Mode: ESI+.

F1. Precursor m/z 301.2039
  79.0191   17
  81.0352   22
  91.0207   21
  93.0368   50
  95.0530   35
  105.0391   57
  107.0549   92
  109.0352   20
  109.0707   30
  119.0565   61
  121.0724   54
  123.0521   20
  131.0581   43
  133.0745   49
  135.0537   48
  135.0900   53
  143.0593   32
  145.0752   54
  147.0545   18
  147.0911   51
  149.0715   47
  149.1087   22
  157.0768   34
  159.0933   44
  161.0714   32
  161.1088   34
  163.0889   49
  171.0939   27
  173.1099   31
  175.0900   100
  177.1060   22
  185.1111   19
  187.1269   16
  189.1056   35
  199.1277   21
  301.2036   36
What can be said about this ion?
Not annotated. Observed at 6.7 min.

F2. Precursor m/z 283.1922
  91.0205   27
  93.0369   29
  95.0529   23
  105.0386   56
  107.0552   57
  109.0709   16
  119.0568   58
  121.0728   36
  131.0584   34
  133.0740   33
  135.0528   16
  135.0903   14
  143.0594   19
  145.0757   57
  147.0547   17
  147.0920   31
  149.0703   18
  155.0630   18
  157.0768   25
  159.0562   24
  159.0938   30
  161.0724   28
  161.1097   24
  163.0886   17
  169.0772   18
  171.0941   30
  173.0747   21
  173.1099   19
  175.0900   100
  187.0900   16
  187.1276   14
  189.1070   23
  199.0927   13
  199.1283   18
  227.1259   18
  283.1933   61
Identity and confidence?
Small ions: 145.0757 C9H9N2+. Observed at 6.7 min.

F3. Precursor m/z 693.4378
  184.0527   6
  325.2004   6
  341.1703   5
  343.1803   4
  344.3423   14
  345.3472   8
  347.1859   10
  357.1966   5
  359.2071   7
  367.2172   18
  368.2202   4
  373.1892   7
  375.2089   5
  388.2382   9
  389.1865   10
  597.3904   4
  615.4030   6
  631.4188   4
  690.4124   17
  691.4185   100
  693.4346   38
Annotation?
Tentative composition C42H61O8+. This scan alone may not settle the call. Observed at 6.7 min.

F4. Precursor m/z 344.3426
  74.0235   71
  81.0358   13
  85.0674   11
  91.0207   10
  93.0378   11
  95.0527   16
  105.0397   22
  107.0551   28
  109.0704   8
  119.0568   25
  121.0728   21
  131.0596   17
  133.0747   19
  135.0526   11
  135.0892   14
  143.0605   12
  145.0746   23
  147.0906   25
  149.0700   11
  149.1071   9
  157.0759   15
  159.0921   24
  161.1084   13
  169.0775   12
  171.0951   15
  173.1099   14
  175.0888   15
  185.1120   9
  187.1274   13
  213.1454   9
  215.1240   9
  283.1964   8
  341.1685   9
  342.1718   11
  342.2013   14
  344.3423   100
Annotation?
Small ions: 143.0605 C9H7N2+, 74.0235 C2H4NO2+. Observed at 6.8 min.

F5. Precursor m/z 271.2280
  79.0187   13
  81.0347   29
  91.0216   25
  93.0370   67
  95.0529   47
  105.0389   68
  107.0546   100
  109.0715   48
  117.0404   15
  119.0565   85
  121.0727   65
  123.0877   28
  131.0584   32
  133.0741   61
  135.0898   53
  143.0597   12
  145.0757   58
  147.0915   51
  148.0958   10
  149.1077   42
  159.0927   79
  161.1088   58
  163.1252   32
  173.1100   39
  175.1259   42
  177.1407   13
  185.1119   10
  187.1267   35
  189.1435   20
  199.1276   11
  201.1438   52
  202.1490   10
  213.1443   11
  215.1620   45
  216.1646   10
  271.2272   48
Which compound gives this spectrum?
No annotation. Observed at 6.8 min.

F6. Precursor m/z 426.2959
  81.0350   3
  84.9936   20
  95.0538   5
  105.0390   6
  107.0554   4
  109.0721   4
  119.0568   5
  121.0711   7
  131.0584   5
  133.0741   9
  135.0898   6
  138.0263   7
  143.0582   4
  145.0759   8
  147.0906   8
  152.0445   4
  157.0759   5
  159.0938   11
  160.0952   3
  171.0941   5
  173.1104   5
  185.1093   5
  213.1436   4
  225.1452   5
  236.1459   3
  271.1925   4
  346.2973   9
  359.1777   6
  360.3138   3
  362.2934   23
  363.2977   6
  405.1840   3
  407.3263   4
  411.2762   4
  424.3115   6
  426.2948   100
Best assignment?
Small ions: 157.0759 C10H9N2+, 145.0759 C9H9N2+. Observed at 6.8 min.

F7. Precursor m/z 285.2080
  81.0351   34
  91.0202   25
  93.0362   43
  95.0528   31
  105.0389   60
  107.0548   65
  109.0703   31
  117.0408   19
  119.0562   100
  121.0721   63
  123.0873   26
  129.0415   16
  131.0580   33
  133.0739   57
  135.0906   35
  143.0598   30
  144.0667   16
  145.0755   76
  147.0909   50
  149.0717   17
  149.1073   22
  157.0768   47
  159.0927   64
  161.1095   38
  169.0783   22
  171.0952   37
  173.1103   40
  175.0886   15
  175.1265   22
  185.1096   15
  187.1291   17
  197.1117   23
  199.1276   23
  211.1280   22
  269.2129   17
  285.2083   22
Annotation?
Small ions: 149.1073 C9H13N2+, 145.0755 C9H9N2+, 143.0598 C9H7N2+. Observed at 6.8 min.

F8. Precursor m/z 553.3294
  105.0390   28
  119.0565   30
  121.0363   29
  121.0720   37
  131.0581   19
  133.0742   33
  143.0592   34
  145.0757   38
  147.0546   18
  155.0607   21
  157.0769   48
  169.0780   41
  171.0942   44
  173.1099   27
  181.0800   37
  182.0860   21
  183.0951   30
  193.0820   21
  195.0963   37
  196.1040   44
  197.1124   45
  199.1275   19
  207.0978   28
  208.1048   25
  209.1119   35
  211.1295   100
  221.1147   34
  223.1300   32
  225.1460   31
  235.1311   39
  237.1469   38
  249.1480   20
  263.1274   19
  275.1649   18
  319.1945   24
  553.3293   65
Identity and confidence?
Small ions: 155.0607 C10H7N2+, 145.0757 C9H9N2+. Observed at 6.8 min.

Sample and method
Organism or sample type: Sarcophyton glaucum
MS platform: maXis
Extract: dichloromethane-methanol (1:1)
Method: C18 reverse phase, ESI positive, maXis
Strain: S. glaucum clade F
Latitude and longitude as deposited: 7.27 N, 134.53 E
Setting: Short Drop-Off
Material: soft coral crude extract
Study: Sarcophyton coral samples from Palau
Tags: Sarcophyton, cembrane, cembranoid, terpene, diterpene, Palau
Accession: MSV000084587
